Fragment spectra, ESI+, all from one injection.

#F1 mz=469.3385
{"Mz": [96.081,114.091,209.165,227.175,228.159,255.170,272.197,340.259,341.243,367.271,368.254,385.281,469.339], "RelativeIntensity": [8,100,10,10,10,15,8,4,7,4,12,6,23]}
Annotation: Ion C24H45N4O5+, likely [M+H]+ of C24H44N4O5; structure open. Likely class: Fatty Acyls. tR 3.5 min.
Ranked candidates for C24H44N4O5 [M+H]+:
CC(=O)CCCC(=O)NCCCCCC(=O)NCCCCCC(=O)NCCCCCC(N)=O (in silico) 0.12
none of these 0.88
Fragment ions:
96.081 = C6H10N+
114.091 = C6H12NO+
209.165 = C12H21N2O+
227.175 = C12H23N2O2+
228.159 = C12H22NO3+
255.170 = C13H23N2O3+
272.197 = C13H26N3O3+
340.259 = C18H34N3O3+
341.243 = C18H33N2O4+
367.271 = C19H35N4O3+
368.254 = C19H34N3O4+
385.281 = C19H37N4O4+
469.339 = precursor

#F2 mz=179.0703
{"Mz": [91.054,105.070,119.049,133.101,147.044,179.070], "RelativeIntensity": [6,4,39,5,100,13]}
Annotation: [M+H]+ of C10H10O3; a weak lead is Methyl 4-hydroxycinnamate, COC(=O)C=Cc1ccc(O)cc1 or something close to it. tR 3.5 min.
Ranked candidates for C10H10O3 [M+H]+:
Methyl 4-hydroxycinnamate, COC(=O)C=Cc1ccc(O)cc1 0.19
Coniferyl aldehyde, COc1cc(C=CC=O)ccc1O 0.07
none of these 0.74
Fragment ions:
91.054 = C7H7+
105.070 = C8H9+
119.049 = C8H7O+
147.044 = C9H7O2+
179.070 = precursor

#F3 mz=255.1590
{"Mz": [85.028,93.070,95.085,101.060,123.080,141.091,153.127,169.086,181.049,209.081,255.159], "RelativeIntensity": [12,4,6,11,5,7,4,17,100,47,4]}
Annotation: Ion C14H23O4+, likely [M+H]+ of C14H22O4; structure open. Some main peaks are unassigned, so the spectrum may be mixed. tR 3.5 min.

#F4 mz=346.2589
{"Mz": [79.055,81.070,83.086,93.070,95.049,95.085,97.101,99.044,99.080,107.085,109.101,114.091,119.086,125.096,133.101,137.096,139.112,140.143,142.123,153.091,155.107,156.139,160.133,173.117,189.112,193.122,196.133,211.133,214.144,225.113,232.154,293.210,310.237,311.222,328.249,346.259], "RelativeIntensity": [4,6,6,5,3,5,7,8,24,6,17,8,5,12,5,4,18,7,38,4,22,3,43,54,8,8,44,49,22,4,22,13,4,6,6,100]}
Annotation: Ion C18H36NO5+, likely [M+H]+ of C18H35NO5; structure open. tR 3.6 min.
Fragment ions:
79.055 = C6H7+
81.070 = C6H9+
83.086 = C6H11+
93.070 = C7H9+
95.049 = C6H7O+
95.085 = C7H11+
97.101 = C7H13+
99.044 = C5H7O2+
99.080 = C6H11O+
107.085 = C8H11+
109.101 = C8H13+
114.091 = C6H12NO+
119.086 = C9H11+
133.101 = C10H13+
137.096 = C9H13O+
139.112 = C9H15O+
140.143 = C9H18N+
142.123 = C8H16NO+
153.091 = C9H13O2+
155.107 = C9H15O2+
156.139 = C9H18NO+
160.133 = C8H18NO2+
173.117 = C9H17O3+
189.112 = C9H17O4+
214.144 = C11H20NO3+
232.154 = C11H22NO4+
293.210 = C18H29O3+
310.237 = C18H32NO3+
311.222 = C18H31O4+
328.249 = C18H34NO4+
346.259 = precursor

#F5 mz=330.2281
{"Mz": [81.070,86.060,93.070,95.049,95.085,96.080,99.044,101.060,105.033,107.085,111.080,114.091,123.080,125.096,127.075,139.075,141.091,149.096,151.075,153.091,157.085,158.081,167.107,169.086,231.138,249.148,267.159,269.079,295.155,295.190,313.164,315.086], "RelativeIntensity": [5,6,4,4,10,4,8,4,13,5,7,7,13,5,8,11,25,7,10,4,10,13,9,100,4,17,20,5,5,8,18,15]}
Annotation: Ion C17H32NO5+, likely [M+NH4]+ of C17H28O5; structure open. tR 3.6 min.
Fragment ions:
81.070 = C6H9+
93.070 = C7H9+
95.049 = C6H7O+
95.085 = C7H11+
99.044 = C5H7O2+
101.060 = C5H9O2+
105.033 = C7H5O+
107.085 = C8H11+
111.080 = C7H11O+
123.080 = C8H11O+
127.075 = C7H11O2+
139.075 = C8H11O2+
141.091 = C8H13O2+
149.096 = C10H13O+
151.075 = C9H11O2+
153.091 = C9H13O2+
157.085 = C8H13O3+
158.081 = C7H12NO3+
167.107 = C10H15O2+
169.086 = C9H13O3+
231.138 = C15H19O2+
249.148 = C15H21O3+
267.159 = C15H23O4+
295.190 = C17H27O4+

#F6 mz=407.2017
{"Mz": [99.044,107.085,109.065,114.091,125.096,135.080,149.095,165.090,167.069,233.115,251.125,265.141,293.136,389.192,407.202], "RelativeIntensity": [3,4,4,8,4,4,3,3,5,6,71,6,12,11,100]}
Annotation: Tentative composition C20H32NaO7+. This scan alone may not settle the call. tR 3.7 min.
Fragment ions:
99.044 = C5H7O2+
107.085 = C8H11+
109.065 = C7H9O+
149.095 = C10H13O+
165.090 = C10H13O2+
167.069 = C7H12NaO3+
233.115 = C12H18NaO3+
251.125 = C12H20NaO4+
265.141 = C13H22NaO4+
293.136 = C14H22NaO5+
389.192 = C20H30NaO6+
407.202 = precursor

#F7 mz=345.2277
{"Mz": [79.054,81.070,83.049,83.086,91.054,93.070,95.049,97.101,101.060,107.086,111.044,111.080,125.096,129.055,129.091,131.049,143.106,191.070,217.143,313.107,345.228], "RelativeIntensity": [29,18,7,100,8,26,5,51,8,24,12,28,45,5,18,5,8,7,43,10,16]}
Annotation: Tentative composition C18H33O6+. tR 3.7 min.
Fragment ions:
79.054 = C6H7+
81.070 = C6H9+
83.049 = C5H7O+
83.086 = C6H11+
91.054 = C7H7+
93.070 = C7H9+
95.049 = C6H7O+
97.101 = C7H13+
101.060 = C5H9O2+
107.086 = C8H11+
111.044 = C6H7O2+
111.080 = C7H11O+
129.055 = C6H9O3+
129.091 = C7H13O2+
131.049 = C9H7O+
143.106 = C8H15O2+
217.143 = C11H21O4+
345.228 = precursor

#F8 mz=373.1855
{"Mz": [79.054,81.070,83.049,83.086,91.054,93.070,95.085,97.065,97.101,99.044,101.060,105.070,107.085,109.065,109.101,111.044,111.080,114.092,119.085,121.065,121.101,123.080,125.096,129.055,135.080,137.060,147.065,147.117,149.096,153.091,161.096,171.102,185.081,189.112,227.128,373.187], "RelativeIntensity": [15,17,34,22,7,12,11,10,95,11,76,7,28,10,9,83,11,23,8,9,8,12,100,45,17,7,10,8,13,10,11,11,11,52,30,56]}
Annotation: Tentative composition C18H29O8+. Another ion of the same compound would help confirm this. tR 3.7 min.
Fragment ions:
79.054 = C6H7+
81.070 = C6H9+
83.049 = C5H7O+
83.086 = C6H11+
91.054 = C7H7+
93.070 = C7H9+
95.085 = C7H11+
97.065 = C6H9O+
97.101 = C7H13+
99.044 = C5H7O2+
101.060 = C5H9O2+
105.070 = C8H9+
107.085 = C8H11+
109.065 = C7H9O+
109.101 = C8H13+
111.044 = C6H7O2+
111.080 = C7H11O+
119.085 = C9H11+
121.065 = C8H9O+
121.101 = C9H13+
123.080 = C8H11O+
129.055 = C6H9O3+
137.060 = C8H9O2+
147.065 = C6H11O4+
147.117 = C11H15+
149.096 = C10H13O+
153.091 = C9H13O2+
161.096 = C11H13O+
171.102 = C9H15O3+
185.081 = C9H13O4+
189.112 = C9H17O4+
227.128 = C12H19O4+
373.187 = precursor

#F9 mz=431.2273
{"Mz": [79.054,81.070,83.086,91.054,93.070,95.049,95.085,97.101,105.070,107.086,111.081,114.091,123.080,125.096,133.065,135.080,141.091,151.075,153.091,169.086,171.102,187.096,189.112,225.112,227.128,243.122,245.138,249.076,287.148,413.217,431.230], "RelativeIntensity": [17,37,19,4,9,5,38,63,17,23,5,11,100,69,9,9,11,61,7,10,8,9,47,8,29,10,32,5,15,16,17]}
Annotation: Tentative composition C21H35O9+. tR 3.8 min.
Fragment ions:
79.054 = C6H7+
81.070 = C6H9+
83.086 = C6H11+
91.054 = C7H7+
93.070 = C7H9+
95.049 = C6H7O+
95.085 = C7H11+
97.101 = C7H13+
105.070 = C8H9+
107.086 = C8H11+
111.081 = C7H11O+
123.080 = C8H11O+
133.065 = C9H9O+
141.091 = C8H13O2+
151.075 = C9H11O2+
153.091 = C9H13O2+
169.086 = C9H13O3+
171.102 = C9H15O3+
187.096 = C9H15O4+
189.112 = C9H17O4+
225.112 = C12H17O4+
227.128 = C12H19O4+
243.122 = C12H19O5+
245.138 = C12H21O5+
287.148 = C14H23O6+
413.217 = C21H33O8+
431.230 = precursor

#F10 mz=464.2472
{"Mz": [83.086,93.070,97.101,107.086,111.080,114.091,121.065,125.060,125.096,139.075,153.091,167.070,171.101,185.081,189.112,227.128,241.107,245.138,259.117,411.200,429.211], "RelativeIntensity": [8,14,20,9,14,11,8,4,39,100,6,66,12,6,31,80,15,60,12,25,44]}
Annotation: Tentative composition C21H38NO10+. tR 3.8 min.
Fragment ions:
83.086 = C6H11+
93.070 = C7H9+
97.101 = C7H13+
107.086 = C8H11+
111.080 = C7H11O+
121.065 = C8H9O+
125.060 = C7H9O2+
139.075 = C8H11O2+
153.091 = C9H13O2+
167.070 = C9H11O3+
171.101 = C9H15O3+
185.081 = C9H13O4+
189.112 = C9H17O4+
227.128 = C12H19O4+
241.107 = C12H17O5+
245.138 = C12H21O5+
259.117 = C12H19O6+
411.200 = C21H31O8+
429.211 = C21H33O9+

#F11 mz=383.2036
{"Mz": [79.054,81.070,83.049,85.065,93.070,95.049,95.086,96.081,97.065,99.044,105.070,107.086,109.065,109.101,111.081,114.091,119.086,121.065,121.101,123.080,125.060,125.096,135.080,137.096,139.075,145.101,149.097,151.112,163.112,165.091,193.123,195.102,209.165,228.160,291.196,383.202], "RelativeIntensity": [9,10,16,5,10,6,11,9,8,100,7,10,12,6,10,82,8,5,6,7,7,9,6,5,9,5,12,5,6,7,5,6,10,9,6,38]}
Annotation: Tentative composition C18H32NaO7+. Another ion of the same compound would help confirm this. tR 3.8 min.
Fragment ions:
79.054 = C6H7+
81.070 = C6H9+
83.049 = C5H7O+
85.065 = C5H9O+
93.070 = C7H9+
95.049 = C6H7O+
95.086 = C7H11+
97.065 = C6H9O+
99.044 = C5H7O2+
105.070 = C8H9+
107.086 = C8H11+
109.065 = C7H9O+
109.101 = C8H13+
111.081 = C7H11O+
119.086 = C9H11+
121.065 = C8H9O+
121.101 = C9H13+
123.080 = C8H11O+
125.060 = C7H9O2+
137.096 = C9H13O+
139.075 = C8H11O2+
145.101 = C11H13+
149.097 = C10H13O+
151.112 = C10H15O+
163.112 = C11H15O+
165.091 = C10H13O2+
193.123 = C12H17O2+
195.102 = C11H15O3+
291.196 = C18H27O3+
383.202 = precursor

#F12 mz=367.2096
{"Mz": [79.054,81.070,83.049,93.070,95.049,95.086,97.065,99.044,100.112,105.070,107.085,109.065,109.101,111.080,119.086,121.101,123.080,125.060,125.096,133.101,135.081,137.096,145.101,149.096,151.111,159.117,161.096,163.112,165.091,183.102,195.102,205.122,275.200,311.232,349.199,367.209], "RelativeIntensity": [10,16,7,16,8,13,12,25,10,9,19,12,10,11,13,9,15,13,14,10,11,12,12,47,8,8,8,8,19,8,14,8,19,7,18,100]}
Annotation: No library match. No formula scored well. Precursor loses H2O to 349.199. Low-mass fragments fit 163.112 C11H15O+, 159.117 C12H15+, 149.096 C10H13O+, 145.101 C11H13+, 137.096 C9H13O+, 133.101 C10H13+, 125.060 C7H9O2+, 123.080 C8H11O+, 121.101 C9H13+, 119.086 C9H11+, 111.080 C7H11O+, 109.101 C8H13+, 109.065 C7H9O+, 107.085 C8H11+, 105.070 C8H9+, 100.112 C6H14N+, 99.044 C5H7O2+, 97.065 C6H9O+, 95.086 C7H11+, 93.070 C7H9+, 83.049 C5H7O+, 81.070 C6H9+, 79.054 C6H7+. tR 3.9 min.

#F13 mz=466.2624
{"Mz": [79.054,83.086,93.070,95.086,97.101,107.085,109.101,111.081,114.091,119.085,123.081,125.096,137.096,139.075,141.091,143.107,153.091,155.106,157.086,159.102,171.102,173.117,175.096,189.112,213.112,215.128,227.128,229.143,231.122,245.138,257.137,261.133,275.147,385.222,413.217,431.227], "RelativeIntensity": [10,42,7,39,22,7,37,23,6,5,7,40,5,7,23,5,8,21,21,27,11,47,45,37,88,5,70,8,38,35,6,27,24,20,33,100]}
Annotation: Tentative composition C21H40NO10+. tR 3.9 min.
Fragment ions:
79.054 = C6H7+
83.086 = C6H11+
93.070 = C7H9+
95.086 = C7H11+
97.101 = C7H13+
107.085 = C8H11+
109.101 = C8H13+
111.081 = C7H11O+
119.085 = C9H11+
123.081 = C8H11O+
137.096 = C9H13O+
139.075 = C8H11O2+
141.091 = C8H13O2+
143.107 = C8H15O2+
153.091 = C9H13O2+
155.106 = C9H15O2+
157.086 = C8H13O3+
159.102 = C8H15O3+
171.102 = C9H15O3+
173.117 = C9H17O3+
175.096 = C8H15O4+
189.112 = C9H17O4+
213.112 = C11H17O4+
215.128 = C11H19O4+
227.128 = C12H19O4+
229.143 = C12H21O4+
231.122 = C11H19O5+
245.138 = C12H21O5+
257.137 = C13H21O5+
261.133 = C12H21O6+
275.147 = C13H23O6+
385.222 = C20H33O7+
413.217 = C21H33O8+
431.227 = C21H35O9+

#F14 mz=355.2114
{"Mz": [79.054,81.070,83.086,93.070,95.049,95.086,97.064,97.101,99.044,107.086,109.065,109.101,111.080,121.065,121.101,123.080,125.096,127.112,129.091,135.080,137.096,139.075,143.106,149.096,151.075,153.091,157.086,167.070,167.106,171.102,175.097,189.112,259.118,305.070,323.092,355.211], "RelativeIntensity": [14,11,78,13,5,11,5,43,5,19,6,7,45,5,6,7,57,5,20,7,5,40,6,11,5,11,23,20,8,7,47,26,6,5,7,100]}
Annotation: Tentative composition C19H31O6+. tR 3.9 min.
Fragment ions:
79.054 = C6H7+
81.070 = C6H9+
83.086 = C6H11+
93.070 = C7H9+
95.049 = C6H7O+
95.086 = C7H11+
97.064 = C6H9O+
97.101 = C7H13+
99.044 = C5H7O2+
107.086 = C8H11+
109.065 = C7H9O+
109.101 = C8H13+
111.080 = C7H11O+
121.065 = C8H9O+
121.101 = C9H13+
123.080 = C8H11O+
127.112 = C8H15O+
129.091 = C7H13O2+
137.096 = C9H13O+
139.075 = C8H11O2+
143.106 = C8H15O2+
149.096 = C10H13O+
151.075 = C9H11O2+
153.091 = C9H13O2+
157.086 = C8H13O3+
167.070 = C9H11O3+
167.106 = C10H15O2+
171.102 = C9H15O3+
175.097 = C8H15O4+
189.112 = C9H17O4+
259.118 = C12H19O6+
355.211 = precursor

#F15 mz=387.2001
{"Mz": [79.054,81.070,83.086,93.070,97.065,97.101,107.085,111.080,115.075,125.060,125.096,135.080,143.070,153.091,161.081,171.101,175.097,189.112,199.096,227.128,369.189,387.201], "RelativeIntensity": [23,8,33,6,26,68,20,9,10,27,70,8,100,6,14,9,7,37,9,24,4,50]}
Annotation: Ion C19H31O8+, likely [M+H]+ of C19H30O8; structure open. tR 3.9 min.
Fragment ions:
79.054 = C6H7+
81.070 = C6H9+
83.086 = C6H11+
93.070 = C7H9+
97.065 = C6H9O+
97.101 = C7H13+
107.085 = C8H11+
111.080 = C7H11O+
115.075 = C6H11O2+
125.060 = C7H9O2+
143.070 = C7H11O3+
153.091 = C9H13O2+
161.081 = C7H13O4+
171.101 = C9H15O3+
175.097 = C8H15O4+
189.112 = C9H17O4+
199.096 = C10H15O4+
227.128 = C12H19O4+
369.189 = C19H29O7+
387.201 = precursor

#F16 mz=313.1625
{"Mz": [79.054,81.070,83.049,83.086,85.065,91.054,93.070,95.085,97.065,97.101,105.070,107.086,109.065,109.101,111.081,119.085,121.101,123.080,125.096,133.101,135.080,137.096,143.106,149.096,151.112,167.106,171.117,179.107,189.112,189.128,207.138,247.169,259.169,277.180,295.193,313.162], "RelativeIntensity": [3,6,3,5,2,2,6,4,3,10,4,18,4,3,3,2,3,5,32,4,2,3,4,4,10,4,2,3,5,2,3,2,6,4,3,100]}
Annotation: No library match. No formula scored well. Low-mass fragments fit 171.117 C13H15+, 151.112 C10H15O+, 137.096 C9H13O+, 133.101 C10H13+, 121.101 C9H13+, 119.085 C9H11+, 111.081 C7H11O+, 109.101 C8H13+, 109.065 C7H9O+, 107.086 C8H11+, 105.070 C8H9+, 97.101 C7H13+, 97.065 C6H9O+, 95.085 C7H11+, 93.070 C7H9+, 91.054 C7H7+, 85.065 C5H9O+, 83.086 C6H11+, 83.049 C5H7O+, 81.070 C6H9+, 79.054 C6H7+. tR 3.9 min.

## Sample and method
Source given for the study: Homo sapiens
Acquired on: Q Exactive
Study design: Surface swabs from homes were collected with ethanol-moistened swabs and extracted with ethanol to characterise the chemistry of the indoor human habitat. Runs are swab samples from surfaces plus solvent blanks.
Material: surface swab
Extract: ethanol
Setting: house
Project: Homechem LCMS data
